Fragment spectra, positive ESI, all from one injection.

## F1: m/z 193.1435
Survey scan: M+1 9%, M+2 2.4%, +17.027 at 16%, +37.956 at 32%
minor: 51.4512 / 53.3811 / 69.3442 / 71.3343 / 76.7362 / 97.5691 / 177.9154
major: 59.0495 [C3H7O+]
Best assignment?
Composition C9H21O4+; not identified further. This scan alone may not settle the call. RT = 5.4 min Collision energy 35.
Possible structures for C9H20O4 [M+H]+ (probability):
- 2-[2-(2-hydroxypropoxy)propoxy]propan-1-ol, CC(O)COC(C)COC(C)CO, p=30%
- CC(CO)OCCCOCCCO (in silico), p=3%
- something else, p=67%

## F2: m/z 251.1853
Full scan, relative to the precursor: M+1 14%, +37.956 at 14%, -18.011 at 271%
minor: 63.0606 / 106.0512 / 123.8623
moderate: 57.0337 [C3H5O+] / 76.0709 / 217.8610 / 231.1049
major: 59.0495 [C3H7O+]
Best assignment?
[M+H]+ of C12H26O5; best candidate, uncertain: Tetrapropylene glycol, CC(O)COC(C)COC(C)COC(C)CO. Class: Organooxygen compounds. RT = 5.4 min Collision energy 35.
Possible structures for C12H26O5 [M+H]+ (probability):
- Tetrapropylene glycol, CC(O)COC(C)COC(C)COC(C)CO, p=65%
- CC(O)COC(C)COCC(C)OCC(C)O, p=4%
- something else, p=31%

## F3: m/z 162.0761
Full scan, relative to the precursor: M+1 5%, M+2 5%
minor: 57.0490 / 115.0480
moderate: 56.0499 [C3H6N+] / 59.0494 [C3H7O+] / 102.0917 / 116.0711 [C5H10NO2+ (loss of CH2O2)] / 130.0503 [C5H8NO3+ (loss of CH4O)]
major: 84.0448 [C4H6NO+ (loss of C2H6O3)]
What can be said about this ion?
[M+H]+ of C6H11NO4, probably Glutamic acid gamma methyl ester, COC(=O)CCC(N)C(=O)O. Class: Carboxylic acids and derivatives. RT = 5.4 min Collision energy 35.
Possible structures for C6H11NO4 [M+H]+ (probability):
- Glutamic acid gamma methyl ester, COC(=O)CCC(N)C(=O)O, p=84%
- something else, p=16%

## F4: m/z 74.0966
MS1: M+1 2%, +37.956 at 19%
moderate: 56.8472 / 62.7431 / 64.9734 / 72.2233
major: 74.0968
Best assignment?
Tentative composition C4H12N+. This scan alone may not settle the call. RT = 5.4 min Collision energy 35.

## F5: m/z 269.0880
moderate: 58.9560 / 63.9023 / 72.0809 [C4H10N+] / 112.8962 / 164.0379
major: 110.0719 [C5H8N3+] / 137.0462 [C5H5N4O+]
What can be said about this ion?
Ion C10H13N4O5+, likely [M+H]+ of C10H12N4O5; structure open. The spectrum may be mixed. RT = 5.4 min Collision energy 35.
Possible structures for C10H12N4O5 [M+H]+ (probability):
- Inosine, O=c1nc[nH]c2c1ncn2C1OC(CO)C(O)C1O, p=34%
- Allopurinol riboside, OCC1OC(n2ncc3c(O)ncnc32)C(O)C1O, p=5%
- something else, p=61%

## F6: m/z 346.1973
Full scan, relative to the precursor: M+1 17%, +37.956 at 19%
minor: 157.0043
moderate: 55.0546 [C4H7+] / 84.0447 [C4H6NO+] / 112.8959 / 217.1552 [C10H21N2O3+] / 229.1189 [C10H17N2O4+]
major: 72.0812 [C4H10N+]
What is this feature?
[M+H]+ of C15H27N3O6; a weak lead is Val-Glu-Val, CC(C)C(N)C(=O)NC(CCC(=O)O)C(=O)NC(C(=O)O)C(C)C or something close to it. Class: Carboxylic acids and derivatives. RT = 5.4 min Collision energy 35.

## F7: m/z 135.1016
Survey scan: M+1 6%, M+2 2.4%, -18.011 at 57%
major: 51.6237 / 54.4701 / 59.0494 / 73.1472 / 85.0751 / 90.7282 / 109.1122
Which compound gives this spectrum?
Ion C6H15O3+, likely [M+H]+ of C6H14O3; structure open. Much of the strong signal is not assigned to this ion. RT = 5.4 min Collision energy 35.

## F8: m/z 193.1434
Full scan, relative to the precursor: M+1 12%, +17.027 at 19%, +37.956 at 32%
minor: 64.3992 / 81.2659 / 85.4606 / 85.5148 / 87.7114 / 90.2113 / 92.4223 / 98.7507 / 115.9645 / 119.0535 / 141.2993
moderate: 173.5470
major: 59.0495 [C3H7O+]
Which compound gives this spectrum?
Composition C9H21O4+; not identified further. RT = 5.4 min Collision energy 35.

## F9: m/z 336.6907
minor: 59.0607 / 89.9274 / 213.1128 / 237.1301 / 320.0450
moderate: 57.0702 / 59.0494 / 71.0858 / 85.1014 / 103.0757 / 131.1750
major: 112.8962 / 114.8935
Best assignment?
Reads as inorganic or metal-containing ion. RT = 5.5 min Collision energy 35.

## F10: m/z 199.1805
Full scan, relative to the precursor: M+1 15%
moderate: 63.0491 / 81.0703 [C6H9+] / 83.0598 [C4H7N2+] / 116.9723 / 125.1076 [C7H13N2+ (loss of C4H10O)] / 149.9632 / 149.9725 / 149.9798 / 149.9970
major: 58.0653 [C3H8N+] / 74.0969 [C4H12N+] / 84.0812 [C5H10N+ tetrahydropyridinium (piperidine type)] / 98.9758 / 100.0760 [C5H10NO+ (loss of C6H13N)] / 123.1172 [C9H15+ (loss of C2H8N2O)] / 126.0917 [C7H12NO+ (loss of C4H11N)] / 139.0870 / 181.0978 / 199.1815 [C11H23N2O+ precursor]
Which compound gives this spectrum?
[M+H]+ of C11H22N2O, probably N-(2,2,6,6-tetramethylpiperidin-4-yl)acetamide, CC(=O)NC1CC(C)(C)NC(C)(C)C1. RT = 5.5 min Collision energy 35.
Possible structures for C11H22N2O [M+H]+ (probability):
- N-(2,2,6,6-tetramethylpiperidin-4-yl)acetamide, CC(=O)NC1CC(C)(C)NC(C)(C)C1, p=70%
- something else, p=30%

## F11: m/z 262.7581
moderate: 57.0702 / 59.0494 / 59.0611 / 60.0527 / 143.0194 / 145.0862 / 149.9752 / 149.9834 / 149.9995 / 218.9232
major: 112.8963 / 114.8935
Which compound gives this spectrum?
Unknown. The spectrum may be mixed. RT = 5.5 min Collision energy 35.

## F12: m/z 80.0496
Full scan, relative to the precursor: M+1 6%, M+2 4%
minor: 57.6787 / 63.7802 / 64.6069
moderate: 53.0390 [C4H5+ (loss of HCN)]
major: 80.0499 [C5H6N+ precursor]
Annotation?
Composition C5H6N+; not identified further. This scan alone may not settle the call. RT = 5.5 min Collision energy 35.

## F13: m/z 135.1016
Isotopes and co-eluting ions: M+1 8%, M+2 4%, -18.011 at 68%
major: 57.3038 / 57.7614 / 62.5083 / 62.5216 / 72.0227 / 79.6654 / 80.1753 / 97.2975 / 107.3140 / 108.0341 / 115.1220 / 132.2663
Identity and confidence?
Tentative composition C6H15O3+. Much of the strong signal is not assigned to this ion. RT = 5.5 min Collision energy 35.

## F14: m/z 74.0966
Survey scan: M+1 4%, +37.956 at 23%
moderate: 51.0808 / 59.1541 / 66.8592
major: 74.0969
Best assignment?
Composition C4H12N+; not identified further. This scan alone may not settle the call. RT = 5.5 min Collision energy 35.

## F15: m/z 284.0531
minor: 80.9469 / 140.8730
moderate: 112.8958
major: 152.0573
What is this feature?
Tentative composition C10H15KNO6+. This ion alone may not settle the call. Much of the strong signal is not assigned to this ion. The spectrum may be mixed. RT = 5.5 min Collision energy 35.

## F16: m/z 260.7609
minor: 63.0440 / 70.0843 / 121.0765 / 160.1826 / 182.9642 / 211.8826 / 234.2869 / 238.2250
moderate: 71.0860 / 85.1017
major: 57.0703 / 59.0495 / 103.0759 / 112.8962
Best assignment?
No confident match or formula. The spectrum may be mixed. RT = 5.5 min Collision energy 35.

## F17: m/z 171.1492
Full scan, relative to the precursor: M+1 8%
moderate: 55.0544 [C4H7+] / 56.0107 / 83.0857 [C6H11+ (loss of C3H8N2O)] / 96.9221 / 149.9623 / 149.9704 / 149.9796 / 149.9968 / 150.0054
major: 72.0449 [C3H6NO+ (loss of C6H13N)] / 89.0713 [C3H9N2O+ (loss of C6H10)] / 112.8961 / 171.1497 [C9H19N2O+ precursor]
What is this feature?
[M+H]+ of C9H18N2O; best candidate, uncertain: 3-Cyclohexyl-1,1-dimethylurea, CN(C)C(=O)NC1CCCCC1. This scan alone may not settle the call. RT = 5.5 min Collision energy 35.
Possible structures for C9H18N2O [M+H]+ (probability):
- 3-Cyclohexyl-1,1-dimethylurea, CN(C)C(=O)NC1CCCCC1, p=51%
- N,N,4,4,6-pentamethyl-5,6-dihydro-1,3-oxazin-2-amine, CC1CC(C)(C)N=C(N(C)C)O1, p=6%
- something else, p=43%

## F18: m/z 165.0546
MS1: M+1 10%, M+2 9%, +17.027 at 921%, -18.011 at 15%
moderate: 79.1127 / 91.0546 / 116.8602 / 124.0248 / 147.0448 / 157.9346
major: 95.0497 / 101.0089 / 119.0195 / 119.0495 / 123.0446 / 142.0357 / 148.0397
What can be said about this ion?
Composition C9H9O3+; not identified further. Much of the strong signal is not assigned to this ion. RT = 5.5 min Collision energy 35.

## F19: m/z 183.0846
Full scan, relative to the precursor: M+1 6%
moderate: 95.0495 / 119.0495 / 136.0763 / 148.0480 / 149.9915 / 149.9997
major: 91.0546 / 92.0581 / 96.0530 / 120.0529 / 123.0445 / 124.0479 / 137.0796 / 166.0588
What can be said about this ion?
Composition C9H12NO3+; not identified further. The selected precursor is its M+1 isotope peak. RT = 5.5 min Collision energy 35.

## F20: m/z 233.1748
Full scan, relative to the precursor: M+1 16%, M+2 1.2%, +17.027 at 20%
moderate: 80.9828 / 86.8766 / 98.8888 / 121.0943 / 141.0051 / 145.0719 / 155.1209 / 178.7896 / 222.2605
major: 57.0339 [C3H5O+] / 59.0495 [C3H7O+]
Best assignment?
Tentative composition C12H25O4+. RT = 5.6 min Collision energy 35.

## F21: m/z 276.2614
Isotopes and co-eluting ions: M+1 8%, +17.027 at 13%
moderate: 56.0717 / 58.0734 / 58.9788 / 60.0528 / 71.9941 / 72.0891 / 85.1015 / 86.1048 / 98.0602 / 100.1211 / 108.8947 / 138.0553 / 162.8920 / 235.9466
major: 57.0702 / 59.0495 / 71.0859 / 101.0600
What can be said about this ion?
Ion C16H35O3+, likely [M+H]+ of C16H34O3; structure open. The selected precursor is its M+1 isotope peak. RT = 5.6 min Collision energy 35.

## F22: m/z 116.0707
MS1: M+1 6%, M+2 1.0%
moderate: 116.0712 [C5H10NO2+ precursor]
major: 70.0657 [C4H8N+ (loss of CH2O2)]
Best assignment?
Ion C5H10NO2+, likely [M+H]+ of C5H9NO2; structure open. Class: Carboxylic acids and derivatives. This scan alone may not settle the call. RT = 5.6 min Collision energy 35.
Possible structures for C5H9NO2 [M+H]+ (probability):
- Proline, O=C(O)C1CCCN1, p=32%
- Allylglycine, C=CCC(N)C(=O)O, p=3%
- something else, p=65%

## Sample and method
Sample origin: Vibrio cholerae
Instrument: Thermo Fusion Orbitrap
Strain: N16961 background
Material: bacterial cells
Method: hilic pos
Run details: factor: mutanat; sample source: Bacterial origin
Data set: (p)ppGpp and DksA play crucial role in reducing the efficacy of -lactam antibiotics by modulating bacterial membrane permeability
